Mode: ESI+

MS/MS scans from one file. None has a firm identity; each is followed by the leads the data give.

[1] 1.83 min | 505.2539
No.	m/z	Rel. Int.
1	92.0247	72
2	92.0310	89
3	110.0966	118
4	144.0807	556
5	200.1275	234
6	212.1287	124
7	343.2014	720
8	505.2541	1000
Tentative composition C26H37N2O8+.
Assigned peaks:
110.0966: C7H12N+
144.0807: C10H10N+
200.1275: C10H18NO3+
212.1287: C11H18NO3+
343.2014: C20H27N2O3+
505.2541: C26H37N2O8+ precursor

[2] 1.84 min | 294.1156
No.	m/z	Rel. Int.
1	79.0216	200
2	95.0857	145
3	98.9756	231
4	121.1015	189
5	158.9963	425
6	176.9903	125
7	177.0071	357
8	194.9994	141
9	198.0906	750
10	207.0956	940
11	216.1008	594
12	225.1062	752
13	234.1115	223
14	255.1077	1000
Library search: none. No confident formula. Fragments with one fitting formula: 121.1015 C9H13+, 95.0857 C7H11+.

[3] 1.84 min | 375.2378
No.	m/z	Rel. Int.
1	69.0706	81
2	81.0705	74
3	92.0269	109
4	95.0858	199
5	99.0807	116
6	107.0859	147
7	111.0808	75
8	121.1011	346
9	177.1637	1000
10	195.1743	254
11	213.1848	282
Tentatively Tsangane L 3-glucoside, CC1=C(CCC(C)O)C(C)(C)CC(OC2OC(CO)C(O)C(O)C2O)C1 or a related isomer (C19H34O7, [M+H]+). Class: Prenol lipids.
Structure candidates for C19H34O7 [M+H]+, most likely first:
33% Tsangane L 3-glucoside, CC1=C(CCC(C)O)C(C)(C)CC(OC2OC(CO)C(O)C(O)C2O)C1
12% CC1=C(CCC(C)OC2OC(CO)C(O)C(O)C2O)C(C)(C)CC(O)C1
55% not listed
Assigned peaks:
69.0706: C5H9+
81.0705: C6H9+
95.0858: C7H11+
99.0807: C6H11O+
107.0859: C8H11+
111.0808: C7H11O+
121.1011: C9H13+
177.1637: C13H21+
195.1743: C13H23O+
213.1848: C13H25O2+
